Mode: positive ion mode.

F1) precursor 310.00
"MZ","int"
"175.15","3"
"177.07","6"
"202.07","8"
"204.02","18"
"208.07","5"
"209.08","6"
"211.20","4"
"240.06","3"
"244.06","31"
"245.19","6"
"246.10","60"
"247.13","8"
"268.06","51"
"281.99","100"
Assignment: Reads as inorganic or metal-containing ion. A better scan would help confirm this. Retention time: 1.2 min. CE 35.

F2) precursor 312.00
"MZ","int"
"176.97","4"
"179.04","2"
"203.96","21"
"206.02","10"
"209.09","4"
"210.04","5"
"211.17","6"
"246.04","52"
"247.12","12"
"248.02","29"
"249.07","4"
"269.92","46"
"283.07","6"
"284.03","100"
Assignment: Reads as inorganic or metal-containing ion. A better scan would help confirm this. Retention time: 1.3 min. CE 35.

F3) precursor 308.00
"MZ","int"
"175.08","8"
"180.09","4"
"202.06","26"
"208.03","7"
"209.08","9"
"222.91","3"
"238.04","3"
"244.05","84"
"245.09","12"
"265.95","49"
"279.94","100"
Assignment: Reads as inorganic or metal-containing ion. Retention time: 1.3 min. CE 35.

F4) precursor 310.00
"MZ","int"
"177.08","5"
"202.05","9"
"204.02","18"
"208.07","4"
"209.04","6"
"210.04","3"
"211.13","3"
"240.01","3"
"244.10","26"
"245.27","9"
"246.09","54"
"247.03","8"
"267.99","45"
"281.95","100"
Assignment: Reads as inorganic or metal-containing ion. A better scan would help confirm this. Retention time: 1.3 min. CE 35.

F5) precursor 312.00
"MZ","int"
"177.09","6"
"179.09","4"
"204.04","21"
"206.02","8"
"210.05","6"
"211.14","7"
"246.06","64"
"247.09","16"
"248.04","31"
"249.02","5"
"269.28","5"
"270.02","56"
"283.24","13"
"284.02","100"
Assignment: Reads as inorganic or metal-containing ion. A better scan would help confirm this. Retention time: 1.3 min. CE 35.

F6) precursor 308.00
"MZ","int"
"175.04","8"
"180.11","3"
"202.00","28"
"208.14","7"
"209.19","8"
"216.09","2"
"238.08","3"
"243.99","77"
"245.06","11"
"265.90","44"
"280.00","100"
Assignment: Reads as inorganic or metal-containing ion. A better scan would help confirm this. Retention time: 1.3 min. CE 35.

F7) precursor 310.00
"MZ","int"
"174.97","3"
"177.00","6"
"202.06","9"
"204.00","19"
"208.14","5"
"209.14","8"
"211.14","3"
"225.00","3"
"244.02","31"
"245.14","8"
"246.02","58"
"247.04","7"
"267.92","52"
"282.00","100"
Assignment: Reads as inorganic or metal-containing ion. A better scan would help confirm this. Retention time: 1.3 min. CE 35.

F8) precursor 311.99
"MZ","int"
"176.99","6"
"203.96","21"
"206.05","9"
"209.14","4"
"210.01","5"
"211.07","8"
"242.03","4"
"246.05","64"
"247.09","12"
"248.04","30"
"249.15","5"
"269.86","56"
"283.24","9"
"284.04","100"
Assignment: Reads as inorganic or metal-containing ion. A better scan would help confirm this. Retention time: 1.3 min. CE 35.

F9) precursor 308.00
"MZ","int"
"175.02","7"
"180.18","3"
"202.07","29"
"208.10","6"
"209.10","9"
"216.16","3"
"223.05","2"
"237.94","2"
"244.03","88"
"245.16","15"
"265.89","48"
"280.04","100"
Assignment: Reads as inorganic or metal-containing ion. A better scan would help confirm this. Retention time: 1.3 min. CE 35.

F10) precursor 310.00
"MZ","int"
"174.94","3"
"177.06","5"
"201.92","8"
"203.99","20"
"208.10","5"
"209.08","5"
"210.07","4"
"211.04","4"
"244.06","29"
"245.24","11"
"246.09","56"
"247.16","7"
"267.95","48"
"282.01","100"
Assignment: Reads as inorganic or metal-containing ion. A better scan would help confirm this. Retention time: 1.3 min. CE 35.

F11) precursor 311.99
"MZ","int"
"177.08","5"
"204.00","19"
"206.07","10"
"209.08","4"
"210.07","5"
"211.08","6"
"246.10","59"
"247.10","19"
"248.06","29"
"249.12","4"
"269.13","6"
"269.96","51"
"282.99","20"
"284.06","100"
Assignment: Reads as inorganic or metal-containing ion. A better scan would help confirm this. Retention time: 1.3 min. CE 35.

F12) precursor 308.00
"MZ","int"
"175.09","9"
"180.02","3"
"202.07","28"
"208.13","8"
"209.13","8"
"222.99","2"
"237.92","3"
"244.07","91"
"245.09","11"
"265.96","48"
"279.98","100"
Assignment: Reads as inorganic or metal-containing ion. A better scan would help confirm this. Retention time: 1.3 min. CE 35.

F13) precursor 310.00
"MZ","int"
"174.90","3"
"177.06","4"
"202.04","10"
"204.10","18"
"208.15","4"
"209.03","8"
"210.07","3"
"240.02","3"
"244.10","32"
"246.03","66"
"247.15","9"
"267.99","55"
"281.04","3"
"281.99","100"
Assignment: Reads as inorganic or metal-containing ion. A better scan would help confirm this. Retention time: 1.3 min. CE 35.

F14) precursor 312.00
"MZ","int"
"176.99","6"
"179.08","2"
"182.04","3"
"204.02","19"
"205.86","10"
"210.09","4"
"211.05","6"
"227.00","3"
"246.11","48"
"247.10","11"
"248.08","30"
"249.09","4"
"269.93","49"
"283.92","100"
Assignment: Reads as inorganic or metal-containing ion. A better scan would help confirm this. Retention time: 1.3 min. CE 35.

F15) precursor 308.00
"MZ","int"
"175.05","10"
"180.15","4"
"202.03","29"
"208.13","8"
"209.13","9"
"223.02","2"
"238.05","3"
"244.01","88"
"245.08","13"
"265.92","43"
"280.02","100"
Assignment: Reads as inorganic or metal-containing ion. A better scan would help confirm this. Retention time: 1.4 min. CE 35.

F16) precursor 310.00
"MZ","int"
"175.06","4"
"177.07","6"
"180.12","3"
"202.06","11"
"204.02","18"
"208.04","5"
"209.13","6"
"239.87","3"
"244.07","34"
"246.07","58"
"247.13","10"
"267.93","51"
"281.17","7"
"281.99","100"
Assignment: Reads as inorganic or metal-containing ion. A better scan would help confirm this. Retention time: 1.4 min. CE 35.

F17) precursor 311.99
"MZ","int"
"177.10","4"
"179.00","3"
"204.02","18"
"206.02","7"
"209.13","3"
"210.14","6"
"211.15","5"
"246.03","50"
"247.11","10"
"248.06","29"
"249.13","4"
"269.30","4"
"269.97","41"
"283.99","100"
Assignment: Reads as inorganic or metal-containing ion. A better scan would help confirm this. Retention time: 1.4 min. CE 35.

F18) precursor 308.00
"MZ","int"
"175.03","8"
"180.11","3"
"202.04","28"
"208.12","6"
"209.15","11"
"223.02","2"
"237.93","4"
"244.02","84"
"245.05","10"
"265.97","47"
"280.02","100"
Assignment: Reads as inorganic or metal-containing ion. A better scan would help confirm this. Retention time: 1.4 min. CE 35.

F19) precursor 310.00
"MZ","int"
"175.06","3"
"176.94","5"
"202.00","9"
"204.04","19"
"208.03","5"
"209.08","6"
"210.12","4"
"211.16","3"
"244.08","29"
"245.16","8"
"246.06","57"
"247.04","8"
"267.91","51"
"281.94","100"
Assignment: Reads as inorganic or metal-containing ion. A better scan would help confirm this. Retention time: 1.4 min. CE 35.

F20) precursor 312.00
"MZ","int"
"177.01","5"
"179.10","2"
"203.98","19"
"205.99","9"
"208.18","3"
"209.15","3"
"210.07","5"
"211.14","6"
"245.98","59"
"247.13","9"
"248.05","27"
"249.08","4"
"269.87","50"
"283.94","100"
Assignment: Reads as inorganic or metal-containing ion. A better scan would help confirm this. Retention time: 1.4 min. CE 35.

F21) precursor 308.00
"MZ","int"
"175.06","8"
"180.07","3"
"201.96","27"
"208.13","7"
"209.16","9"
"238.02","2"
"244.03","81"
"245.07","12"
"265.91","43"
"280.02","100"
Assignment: Reads as inorganic or metal-containing ion. A better scan would help confirm this. Retention time: 1.4 min. CE 35.

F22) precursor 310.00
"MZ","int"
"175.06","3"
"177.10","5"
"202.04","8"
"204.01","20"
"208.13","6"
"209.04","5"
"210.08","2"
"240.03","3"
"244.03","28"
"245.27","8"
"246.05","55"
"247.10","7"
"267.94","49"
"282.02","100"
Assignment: Reads as inorganic or metal-containing ion. A better scan would help confirm this. Retention time: 1.4 min. CE 35.

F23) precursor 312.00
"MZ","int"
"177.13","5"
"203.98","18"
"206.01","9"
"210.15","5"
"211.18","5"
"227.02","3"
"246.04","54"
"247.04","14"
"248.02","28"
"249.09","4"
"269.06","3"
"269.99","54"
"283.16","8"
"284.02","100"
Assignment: Reads as inorganic or metal-containing ion. A better scan would help confirm this. Retention time: 1.4 min. CE 35.

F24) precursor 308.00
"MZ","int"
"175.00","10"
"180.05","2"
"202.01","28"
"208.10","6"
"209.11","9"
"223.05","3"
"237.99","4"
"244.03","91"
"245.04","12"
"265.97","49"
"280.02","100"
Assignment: Reads as inorganic or metal-containing ion. A better scan would help confirm this. Retention time: 1.4 min. CE 35.

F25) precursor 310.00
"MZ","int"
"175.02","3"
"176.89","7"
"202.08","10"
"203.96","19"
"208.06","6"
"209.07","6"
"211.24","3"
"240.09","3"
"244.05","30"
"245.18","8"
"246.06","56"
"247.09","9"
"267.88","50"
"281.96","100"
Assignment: Reads as inorganic or metal-containing ion. A better scan would help confirm this. Retention time: 1.4 min. CE 35.

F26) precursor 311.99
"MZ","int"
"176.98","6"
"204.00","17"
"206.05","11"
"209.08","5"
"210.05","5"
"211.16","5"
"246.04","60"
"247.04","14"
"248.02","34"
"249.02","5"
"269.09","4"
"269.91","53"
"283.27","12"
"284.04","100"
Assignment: Reads as inorganic or metal-containing ion. A better scan would help confirm this. Retention time: 1.4 min. CE 35.

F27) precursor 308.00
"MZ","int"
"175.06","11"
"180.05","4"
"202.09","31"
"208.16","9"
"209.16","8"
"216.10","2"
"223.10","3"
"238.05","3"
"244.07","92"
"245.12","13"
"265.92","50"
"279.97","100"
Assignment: Reads as inorganic or metal-containing ion. Retention time: 1.5 min. CE 35.

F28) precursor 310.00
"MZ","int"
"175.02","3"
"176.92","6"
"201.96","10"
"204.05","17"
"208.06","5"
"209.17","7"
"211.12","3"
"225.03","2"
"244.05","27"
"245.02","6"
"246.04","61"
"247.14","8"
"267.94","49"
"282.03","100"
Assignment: Reads as inorganic or metal-containing ion. A better scan would help confirm this. Retention time: 1.5 min. CE 35.

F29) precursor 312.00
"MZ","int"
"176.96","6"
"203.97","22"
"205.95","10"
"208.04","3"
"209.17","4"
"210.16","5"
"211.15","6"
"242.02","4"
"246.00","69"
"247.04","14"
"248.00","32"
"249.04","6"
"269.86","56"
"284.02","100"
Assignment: Reads as inorganic or metal-containing ion. A better scan would help confirm this. Retention time: 1.5 min. CE 35.

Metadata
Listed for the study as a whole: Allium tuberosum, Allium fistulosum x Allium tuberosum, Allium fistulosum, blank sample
Mass spectrometer: LTQ-FT (Thermo Fisher Scientific)
Run details: cultivar: Nissatonegi; tissue: leaf; organism: Allium fistulosum
Study: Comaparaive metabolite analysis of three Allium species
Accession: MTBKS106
